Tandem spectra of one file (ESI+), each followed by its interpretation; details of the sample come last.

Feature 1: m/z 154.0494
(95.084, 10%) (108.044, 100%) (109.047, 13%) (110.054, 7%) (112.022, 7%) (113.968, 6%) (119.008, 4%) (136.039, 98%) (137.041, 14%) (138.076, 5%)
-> C7H8NO3+; most likely C7H7NO3 as [M+H]+. No structure assigned. This scan alone may not settle the call. Estimated probability 0.83. tR 2.2 min.
Ranked candidates for C7H7NO3 [M+H]+: 3-Hydroxyanthranilic acid, Nc1c(O)cccc1C(=O)O 0.07; 5-Aminosalicylic acid, Nc1ccc(O)c(C(=O)O)c1 0.03; none of these 0.90
Assigned peaks: 136.039 C7H6NO2+ (loss of H2O); 108.044 C6H6NO+ (loss of CH2O2)

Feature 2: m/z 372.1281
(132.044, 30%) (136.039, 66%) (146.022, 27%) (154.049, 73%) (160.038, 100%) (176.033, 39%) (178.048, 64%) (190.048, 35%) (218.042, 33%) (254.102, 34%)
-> Reads as metal adduct ion. Estimated probability 0.67. tR 2.4 min.

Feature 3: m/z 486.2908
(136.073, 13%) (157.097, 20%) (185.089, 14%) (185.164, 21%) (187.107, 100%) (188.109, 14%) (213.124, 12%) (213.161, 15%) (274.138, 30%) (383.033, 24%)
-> C22H40N5O7+; most likely C22H39N5O7 as [M+H]+. No structure assigned. Likely class: Polypeptides. This scan alone may not settle the call. Estimated probability 0.93. tR 2.4 min.
Ranked candidates for C22H39N5O7 [M+H]+: CC(C)CC(NC(=O)C(N)C(C)C)C(=O)NC(CO)C(=O)N1CCCC1C(=O)NC(C)C(=O)O 0.30; CCC(C)C(NC(=O)C(N)C(C)C)C(=O)NC(CO)C(=O)N1CCCC1C(=O)NC(C)C(=O)O (in silico) 0.05; none of these 0.65
Assigned peaks: 274.138 C11H20N3O5+; 213.161 C16H21+; 213.124 C10H17N2O3+; 187.107 C8H15N2O3+; 185.164 C10H21N2O+; 157.097 C7H13N2O2+

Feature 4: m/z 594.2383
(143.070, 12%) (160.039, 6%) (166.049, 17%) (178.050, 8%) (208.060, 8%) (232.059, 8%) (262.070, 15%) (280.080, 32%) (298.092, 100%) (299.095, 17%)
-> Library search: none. Tentative formulas, best first: C25H40NO15+ (score 0.81, explains 97%). Under C25H40NO15+: fragment formulas: 298.092 C13H16NO7+, 280.080 C13H14NO6+, 262.070 C13H12NO5+, 232.059 C12H10NO4+, 208.060 C10H10NO4+, 178.050 C9H8NO3+, 166.049 C8H8NO3+, 160.039 C9H6NO2+, 143.070 C7H11O3+. tR 2.4 min.

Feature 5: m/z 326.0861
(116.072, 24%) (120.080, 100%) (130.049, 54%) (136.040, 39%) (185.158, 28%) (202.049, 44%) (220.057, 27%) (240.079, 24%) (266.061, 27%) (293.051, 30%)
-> Best ion formula, uncertain: C14H16NO8+. This ion alone may not settle the call. tR 2.6 min.

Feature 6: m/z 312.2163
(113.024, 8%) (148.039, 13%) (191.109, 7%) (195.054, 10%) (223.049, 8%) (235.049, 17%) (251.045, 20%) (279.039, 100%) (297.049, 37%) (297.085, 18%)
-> Best ion formula, uncertain: C17H30NO4+. This scan alone may not settle the call. Much of the strong signal is not assigned to this ion. tR 2.6 min.

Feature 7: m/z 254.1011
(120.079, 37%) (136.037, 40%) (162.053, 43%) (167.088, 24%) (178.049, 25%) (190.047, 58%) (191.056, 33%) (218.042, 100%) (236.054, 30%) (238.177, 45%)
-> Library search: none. No formula scored well. tR 2.6 min.

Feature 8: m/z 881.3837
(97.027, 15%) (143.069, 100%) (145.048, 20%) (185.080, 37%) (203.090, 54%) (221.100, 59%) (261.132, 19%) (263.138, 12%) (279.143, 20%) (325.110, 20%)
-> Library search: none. No formula scored well. tR 2.7 min.

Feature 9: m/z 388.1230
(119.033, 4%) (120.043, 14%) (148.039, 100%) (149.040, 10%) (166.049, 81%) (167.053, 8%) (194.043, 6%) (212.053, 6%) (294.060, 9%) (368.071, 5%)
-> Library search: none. Tentative formulas, best first: C20H22NO5S+ (score 0.15, explains 93%); C13H26NO10S+ (score 0.11, explains 90%). tR 2.8 min.

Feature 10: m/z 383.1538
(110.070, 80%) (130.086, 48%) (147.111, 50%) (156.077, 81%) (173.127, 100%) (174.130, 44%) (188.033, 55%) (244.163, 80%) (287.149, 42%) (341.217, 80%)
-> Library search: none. No formula scored well. Fragments with one fitting formula: 147.111 C6H15N2O2+. tR 2.8 min.

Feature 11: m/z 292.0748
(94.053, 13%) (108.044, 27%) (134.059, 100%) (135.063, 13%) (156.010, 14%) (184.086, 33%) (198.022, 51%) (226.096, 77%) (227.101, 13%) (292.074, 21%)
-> [M+H]+ of C13H13N3O3S, probably CC(=O)Nc1ccc(S(=O)(=O)Nc2ccccn2)cc1. Likely class: Benzene and substituted derivatives. Estimated probability 0.80. tR 2.9 min.
Ranked candidates for C13H13N3O3S [M+H]+: CC(=O)Nc1ccc(S(=O)(=O)Nc2ccccn2)cc1 0.80; none of these 0.20
Assigned peaks: 292.074 C13H14N3O3S+ (precursor); 226.096 C13H12N3O+ (loss of H2O2S); 198.022 C8H8NO3S+ (loss of C5H6N2); 184.086 C11H10N3+; 156.010 C6H6NO2S+; 134.059 C8H8NO+; 108.044 C6H6NO+

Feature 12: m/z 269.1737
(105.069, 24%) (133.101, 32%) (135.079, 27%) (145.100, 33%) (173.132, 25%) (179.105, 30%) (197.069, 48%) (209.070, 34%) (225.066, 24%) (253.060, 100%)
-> C15H25O4+; most likely C15H24O4 as [M+H]+. No structure assigned. This scan alone may not settle the call. Estimated probability 0.77. tR 2.9 min.
Assigned peaks: 179.105 C11H15O2+ (loss of C4H10O2); 173.132 C13H17+ (loss of C2H8O4); 145.100 C11H13+; 135.079 C9H11O+; 133.101 C10H13+; 105.069 C8H9+

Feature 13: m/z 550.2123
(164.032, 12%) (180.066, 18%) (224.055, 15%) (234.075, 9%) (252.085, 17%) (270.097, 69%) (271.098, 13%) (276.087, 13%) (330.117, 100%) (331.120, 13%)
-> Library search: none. Tentative formulas, best first: C23H36NO14+ (score 0.43, explains 97%). tR 3.0 min.

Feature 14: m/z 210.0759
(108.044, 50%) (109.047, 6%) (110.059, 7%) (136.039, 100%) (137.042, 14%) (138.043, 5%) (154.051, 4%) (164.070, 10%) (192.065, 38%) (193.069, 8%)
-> [M+H]+ of C10H11NO4, probably 2-hydroxy-5-(propanoylamino)benzoic acid, CCC(=O)Nc1ccc(O)c(C(=O)O)c1. Likely class: Benzene and substituted derivatives. Estimated probability 0.78. tR 3.0 min.
Ranked candidates for C10H11NO4 [M+H]+: 2-hydroxy-5-(propanoylamino)benzoic acid, CCC(=O)Nc1ccc(O)c(C(=O)O)c1 0.78; none of these 0.22
Assigned peaks: 192.065 C10H10NO3+ (loss of H2O); 164.070 C9H10NO2+ (loss of CH2O2); 136.039 C7H6NO2+ (loss of C3H6O2); 110.059 C6H8NO+; 108.044 C6H6NO+

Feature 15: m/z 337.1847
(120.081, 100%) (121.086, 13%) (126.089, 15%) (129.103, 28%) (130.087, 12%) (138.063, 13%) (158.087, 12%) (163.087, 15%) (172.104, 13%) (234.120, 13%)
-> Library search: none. No formula scored well. Fragments with one fitting formula: 130.087 C6H12NO2+. tR 3.0 min.

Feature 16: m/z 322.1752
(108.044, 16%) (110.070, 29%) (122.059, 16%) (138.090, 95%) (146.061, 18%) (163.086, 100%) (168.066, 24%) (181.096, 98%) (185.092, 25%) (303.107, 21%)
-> Best ion formula, uncertain: C16H24N3O4+. Estimated probability 0.54. tR 3.0 min.
Assigned peaks: 185.092 C8H13N2O3+; 181.096 C9H13N2O2+; 168.066 C8H10NO3+; 163.086 C9H11N2O+; 138.090 C8H12NO+; 122.059 C7H8NO+; 110.070 C5H8N3+; 108.044 C6H6NO+

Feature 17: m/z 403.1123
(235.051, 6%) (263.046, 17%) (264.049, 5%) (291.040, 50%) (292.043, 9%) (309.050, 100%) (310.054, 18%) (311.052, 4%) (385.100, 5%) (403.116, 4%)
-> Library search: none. No formula scored well. tR 3.1 min.

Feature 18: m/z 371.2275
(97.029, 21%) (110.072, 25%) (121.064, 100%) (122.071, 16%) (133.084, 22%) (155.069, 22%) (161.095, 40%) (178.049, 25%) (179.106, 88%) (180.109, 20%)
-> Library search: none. Tentative formulas, best first: C17H31N4O5+ (score 0.08, explains 89%). tR 3.1 min.

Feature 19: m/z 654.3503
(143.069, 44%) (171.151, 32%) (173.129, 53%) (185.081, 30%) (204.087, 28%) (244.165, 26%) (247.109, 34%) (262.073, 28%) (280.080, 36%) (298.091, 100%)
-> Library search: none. No formula scored well. tR 3.2 min.

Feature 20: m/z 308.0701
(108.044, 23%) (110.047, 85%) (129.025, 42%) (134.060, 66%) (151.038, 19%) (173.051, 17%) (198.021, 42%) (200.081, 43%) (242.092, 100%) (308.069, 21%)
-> [M+H]+ of C13H13N3O4S; best candidate, uncertain: N-[4-[(3-hydroxy-2-pyridinyl)sulfamoyl]phenyl]acetamide, CC(=O)Nc1ccc(S(=O)(=O)Nc2ncccc2O)cc1. Likely class: Benzene and substituted derivatives. Estimated probability 0.61. tR 3.2 min.
Ranked candidates for C13H13N3O4S [M+H]+: N-[4-[(3-hydroxy-2-pyridinyl)sulfamoyl]phenyl]acetamide, CC(=O)Nc1ccc(S(=O)(=O)Nc2ncccc2O)cc1 0.61; N-[4-[(5-hydroxy-2-pyridinyl)sulfamoyl]phenyl]acetamide, CC(=O)Nc1ccc(S(=O)(=O)Nc2ccc(O)cn2)cc1 0.08; none of these 0.31
Assigned peaks: 308.069 C13H14N3O4S+ (precursor); 242.092 C13H12N3O2+ (loss of H2O2S); 200.081 C11H10N3O+; 198.021 C8H8NO3S+; 151.038 C8H7O3+; 134.060 C8H8NO+; 108.044 C6H6NO+

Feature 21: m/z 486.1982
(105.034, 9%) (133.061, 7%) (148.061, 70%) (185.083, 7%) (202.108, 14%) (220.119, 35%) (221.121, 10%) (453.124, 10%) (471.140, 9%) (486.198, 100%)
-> C23H28N5O7+; most likely C23H27N5O7 as [M+H]+. No structure assigned. Estimated probability 0.84. tR 3.3 min.
Ranked candidates for C23H27N5O7 [M+H]+: CC(=CCNc1ncnc2nc[nH]c12)COC1OC(COC(=O)c2ccccc2)C(O)C(O)C1O (in silico) 0.15; CC(=CCNc1ncnc2nc[nH]c12)COC1OC(CO)C(O)C(O)C1OC(=O)c1ccccc1 (in silico) 0.04; none of these 0.81
Assigned peaks: 486.198 C23H28N5O7+ (precursor); 133.061 C4H9N2O3+; 105.034 C7H5O+

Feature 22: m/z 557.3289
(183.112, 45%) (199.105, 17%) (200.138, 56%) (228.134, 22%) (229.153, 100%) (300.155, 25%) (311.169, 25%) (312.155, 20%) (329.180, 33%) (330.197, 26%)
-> Best ion formula, uncertain: C25H45N6O8+. This scan alone may not settle the call. Estimated probability 0.77. tR 3.3 min.
Assigned peaks: 329.180 C14H25N4O5+; 312.155 C14H22N3O5+; 229.153 C11H21N2O3+; 228.134 C10H18N3O3+; 200.138 C9H18N3O2+; 199.105 C9H15N2O3+; 183.112 C9H15N2O2+

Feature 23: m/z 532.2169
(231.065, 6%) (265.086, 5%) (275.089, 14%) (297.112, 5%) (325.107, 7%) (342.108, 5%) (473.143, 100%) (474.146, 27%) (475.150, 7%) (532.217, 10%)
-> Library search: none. Tentative formulas, best first: C27H34NO10+ (score 0.31, explains 95%). Losses from the precursor: C3H9N to 473.143. tR 3.3 min.

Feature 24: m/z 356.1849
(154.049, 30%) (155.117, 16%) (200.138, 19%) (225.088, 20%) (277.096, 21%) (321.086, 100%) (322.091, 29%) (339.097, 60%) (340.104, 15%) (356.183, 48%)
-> Best ion formula, uncertain: C21H26NO4+. This scan alone may not settle the call. Much of the strong signal is not assigned to this ion. tR 3.3 min.

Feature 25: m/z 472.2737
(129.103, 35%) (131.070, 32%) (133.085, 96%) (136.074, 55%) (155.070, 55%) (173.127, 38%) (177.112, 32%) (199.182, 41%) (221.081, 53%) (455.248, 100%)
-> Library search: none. No formula scored well. Losses from the precursor: NH3 to 455.248. tR 3.4 min.

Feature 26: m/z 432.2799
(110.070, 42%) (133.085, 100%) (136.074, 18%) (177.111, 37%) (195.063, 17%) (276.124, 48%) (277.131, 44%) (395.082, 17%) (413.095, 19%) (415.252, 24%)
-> Composition C18H42NO10+; not identified further. This scan alone may not settle the call. Much of the strong signal is not assigned to this ion. tR 3.4 min.

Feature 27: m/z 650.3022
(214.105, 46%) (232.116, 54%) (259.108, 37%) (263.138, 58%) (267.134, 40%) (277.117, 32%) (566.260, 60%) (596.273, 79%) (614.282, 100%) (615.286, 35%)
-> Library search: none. No formula scored well. Losses from the precursor: 2 H2O to 614.282, 3 H2O to 596.273. tR 3.4 min.

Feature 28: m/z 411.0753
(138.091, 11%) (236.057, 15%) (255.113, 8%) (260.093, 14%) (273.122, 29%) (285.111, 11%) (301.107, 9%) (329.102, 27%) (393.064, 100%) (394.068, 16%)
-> Best ion formula, uncertain: C19H15N4O5S+. Estimated probability 0.54. tR 3.4 min.
Assigned peaks: 393.064 C19H13N4O4S+ (loss of H2O); 329.102 C19H13N4O2+ (loss of H2O3S); 301.107 C18H13N4O+; 285.111 C18H13N4+

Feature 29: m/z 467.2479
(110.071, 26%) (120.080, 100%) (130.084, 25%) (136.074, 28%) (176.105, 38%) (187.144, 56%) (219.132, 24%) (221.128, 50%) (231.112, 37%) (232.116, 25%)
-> C22H35N4O7+; most likely C22H34N4O7 as [M+H]+. No structure assigned. Likely class: Polypeptides. This scan alone may not settle the call. Estimated probability 0.85. tR 3.4 min.
Assigned peaks: 232.116 C10H18NO5+; 231.112 C13H15N2O2+; 221.128 C12H17N2O2+; 219.132 C9H19N2O4+; 187.144 C9H19N2O2+; 176.105 C11H14NO+; 136.074 C8H10NO+; 120.080 C8H10N+; 110.071 C5H8N3+

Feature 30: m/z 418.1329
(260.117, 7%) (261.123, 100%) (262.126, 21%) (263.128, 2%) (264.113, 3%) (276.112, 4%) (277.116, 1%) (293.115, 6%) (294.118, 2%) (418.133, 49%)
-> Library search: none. Tentative formulas, best first: C21H21N3NaO5+ (score 0.11, explains 100%). tR 3.5 min.

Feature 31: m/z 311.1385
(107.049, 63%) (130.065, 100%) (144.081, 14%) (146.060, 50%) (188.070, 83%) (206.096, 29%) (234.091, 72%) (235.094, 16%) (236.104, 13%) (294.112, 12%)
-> Tentatively O=C(O)C(Cc1c[nH]c2ccccc12)NCc1ccc(O)cc1 or a related isomer (C18H18N2O3, [M+H]+). Estimated probability 0.51. tR 3.5 min.
Ranked candidates for C18H18N2O3 [M+H]+: O=C(O)C(Cc1c[nH]c2ccccc12)NCc1ccc(O)cc1 0.28; O=C(O)C(Cc1c[nH]c2ccccc12)NCc1ccccc1O 0.04; none of these 0.68
Assigned peaks: 294.112 C18H16NO3+ (loss of NH3); 236.104 C16H14NO+ (loss of C2H5NO2); 234.091 C16H12NO+ (loss of C2H7NO2); 206.096 C15H12N+; 188.070 C11H10NO2+; 146.060 C9H8NO+; 144.081 C10H10N+; 130.065 C9H8N+; 107.049 C7H7O+

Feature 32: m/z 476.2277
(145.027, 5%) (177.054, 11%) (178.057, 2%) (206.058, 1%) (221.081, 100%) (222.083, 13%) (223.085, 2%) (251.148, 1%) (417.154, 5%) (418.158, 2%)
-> Best ion formula, uncertain: C25H34NO8+. Estimated probability 0.62. tR 3.6 min.
Assigned peaks: 417.154 C22H25O8+ (loss of C3H9N); 221.081 C12H13O4+; 177.054 C10H9O3+; 145.027 C9H5O2+

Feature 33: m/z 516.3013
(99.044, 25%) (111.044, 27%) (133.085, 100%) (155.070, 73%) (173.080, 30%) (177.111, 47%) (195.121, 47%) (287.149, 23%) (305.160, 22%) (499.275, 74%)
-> C22H46NO12+; most likely C22H42O12 as [M+NH4]+. No structure assigned. Estimated probability 0.76. tR 3.6 min.
Ranked candidates for C22H42O12 [M+NH4]+: OCCOCCOCCOCCOC1COC2C(OCCOCCOCCOCCO)COC12 0.10; O=C(CCCCC(=O)OCCOCCOCCOCCO)OCCOCCOCCOCCO 0.05; none of these 0.85
Assigned peaks: 499.275 C22H43O12+ (loss of NH3); 195.121 C8H19O5+; 177.111 C8H17O4+; 173.080 C8H13O4+; 155.070 C8H11O3+; 133.085 C6H13O3+; 111.044 C6H7O2+; 99.044 C5H7O2+

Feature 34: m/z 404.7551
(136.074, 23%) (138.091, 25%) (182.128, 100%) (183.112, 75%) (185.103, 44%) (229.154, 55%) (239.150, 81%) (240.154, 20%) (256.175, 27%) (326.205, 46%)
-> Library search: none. No formula scored well. tR 3.6 min.

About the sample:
Organisms in the study include: Homo sapiens, Rattus norvegicus
Instrument: maXis
Preparation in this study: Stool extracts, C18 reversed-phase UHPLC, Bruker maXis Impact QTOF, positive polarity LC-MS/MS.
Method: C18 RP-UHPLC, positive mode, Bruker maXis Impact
Material: stool
Title: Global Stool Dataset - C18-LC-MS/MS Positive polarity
